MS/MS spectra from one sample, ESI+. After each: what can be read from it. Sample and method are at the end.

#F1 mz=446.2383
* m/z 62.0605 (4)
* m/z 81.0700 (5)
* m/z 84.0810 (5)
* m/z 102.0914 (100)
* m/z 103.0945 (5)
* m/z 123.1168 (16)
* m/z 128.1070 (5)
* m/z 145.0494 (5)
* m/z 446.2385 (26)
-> Tentative composition C21H36NO9+. Elutes at 1.8 min.
Possible structures for C21H35NO9 [M+H]+ (probability): CC1(C)CC(OC(=O)CCC(=O)OCCOC(=O)CCC(=O)O)CC(C)(C)N1CCO (in silico) (0.21) | not listed (0.79)
Annotated peaks: 62.0605 = C2H8NO+ | 81.0700 = C6H9+ | 84.0810 = C5H10N+ | 102.0914 = C5H12NO+ | 123.1168 = C9H15+ | 128.1070 = C7H14NO+ | 145.0494 = C6H9O4+ | 446.2385 = C21H36NO9+ precursor

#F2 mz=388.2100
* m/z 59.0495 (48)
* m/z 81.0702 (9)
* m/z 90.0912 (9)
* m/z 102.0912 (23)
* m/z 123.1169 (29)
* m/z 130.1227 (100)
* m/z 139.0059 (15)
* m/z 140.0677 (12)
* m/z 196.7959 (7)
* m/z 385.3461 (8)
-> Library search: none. No confident formula. By mass alone: 123.1169 C9H15+, 90.0912 C4H12NO+, 81.0702 C6H9+, 59.0495 C3H7O+. Elutes at 1.9 min.

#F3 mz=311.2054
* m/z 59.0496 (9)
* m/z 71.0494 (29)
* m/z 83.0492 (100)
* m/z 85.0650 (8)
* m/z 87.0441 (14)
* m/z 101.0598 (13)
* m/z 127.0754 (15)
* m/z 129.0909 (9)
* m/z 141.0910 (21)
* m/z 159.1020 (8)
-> Tentative composition C14H31O7+. Elutes at 1.9 min.
Possible structures for C14H30O7 [M+H]+ (probability): CC(O)COCC(CO)(COCC(C)O)COCC(C)O (0.15) | not listed (0.85)
Annotated peaks: 59.0496 = C3H7O+ | 71.0494 = C4H7O+ | 83.0492 = C5H7O+ | 85.0650 = C5H9O+ | 87.0441 = C4H7O2+ | 101.0598 = C5H9O2+ | 127.0754 = C7H11O2+ | 129.0909 = C7H13O2+ | 141.0910 = C8H13O2+ | 159.1020 = C8H15O3+

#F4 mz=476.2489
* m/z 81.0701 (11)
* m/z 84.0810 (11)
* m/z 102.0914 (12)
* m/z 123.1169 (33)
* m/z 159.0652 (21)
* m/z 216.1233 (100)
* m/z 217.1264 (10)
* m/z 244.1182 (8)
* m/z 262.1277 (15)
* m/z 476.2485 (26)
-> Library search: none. Formula candidates: C22H38NO10+ (score 0.50, explains 78%); C26H38NO5S+ (score 0.09, explains 84%). By mass alone: 123.1169 C9H15+, 84.0810 C5H10N+, 81.0701 C6H9+. Elutes at 1.8 min.

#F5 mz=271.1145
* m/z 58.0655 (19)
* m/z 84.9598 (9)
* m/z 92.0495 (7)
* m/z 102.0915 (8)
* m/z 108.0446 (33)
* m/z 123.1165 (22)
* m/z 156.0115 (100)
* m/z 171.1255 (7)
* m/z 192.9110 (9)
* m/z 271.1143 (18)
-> Tentative composition C11H20NaO6+. A better scan would help confirm this. Some main peaks are unassigned, so the spectrum may be mixed. Elutes at 1.8 min.

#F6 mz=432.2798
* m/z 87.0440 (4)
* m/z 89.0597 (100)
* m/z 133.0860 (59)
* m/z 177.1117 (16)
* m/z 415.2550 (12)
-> [M+NH4]+ of C18H38O10, probably Nonaethylene glycol, OCCOCCOCCOCCOCCOCCOCCOCCOCCO. Likely class: Organooxygen compounds. Elutes at 1.9 min.
Possible structures for C18H38O10 [M+NH4]+ (probability): Nonaethylene glycol, OCCOCCOCCOCCOCCOCCOCCOCCOCCO (0.87) | not listed (0.13)
Annotated peaks: 87.0440 = C4H7O2+ | 89.0597 = C4H9O2+ (*CCOCCO) | 133.0860 = C6H13O3+ (*CCOCCOCCO) | 177.1117 = C8H17O4+ (*CCOCCOCCOCCO) | 415.2550 = C18H39O10+

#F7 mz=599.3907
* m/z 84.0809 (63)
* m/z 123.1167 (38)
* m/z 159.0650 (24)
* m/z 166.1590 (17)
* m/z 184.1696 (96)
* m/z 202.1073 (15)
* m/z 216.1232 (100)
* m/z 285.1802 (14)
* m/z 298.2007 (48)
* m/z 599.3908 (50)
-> Tentative composition C31H55N2O9+. Elutes at 1.8 min.
Annotated peaks: 84.0809 = C5H10N+ | 123.1167 = C9H15+ | 159.0650 = C7H11O4+ | 166.1590 = C11H20N+ | 184.1696 = C11H22NO+ | 202.1073 = C9H16NO4+ | 216.1232 = C10H18NO4+ | 285.1802 = C14H25N2O4+ | 298.2007 = C16H28NO4+ | 599.3908 = C31H55N2O9+ precursor

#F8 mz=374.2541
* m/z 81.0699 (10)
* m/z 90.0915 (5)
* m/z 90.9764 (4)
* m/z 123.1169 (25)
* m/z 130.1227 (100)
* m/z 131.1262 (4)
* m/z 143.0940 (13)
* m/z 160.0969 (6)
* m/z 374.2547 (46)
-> Tentative composition C19H36NO6+. Elutes at 1.9 min.
Annotated peaks: 81.0699 = C6H9+ | 90.0915 = C4H12NO+ | 123.1169 = C9H15+ | 130.1227 = C7H16NO+ | 160.0969 = C7H14NO3+ | 374.2547 = C19H36NO6+ precursor

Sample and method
Mass spectrometer: Q Exactive
Run type: blank
Method: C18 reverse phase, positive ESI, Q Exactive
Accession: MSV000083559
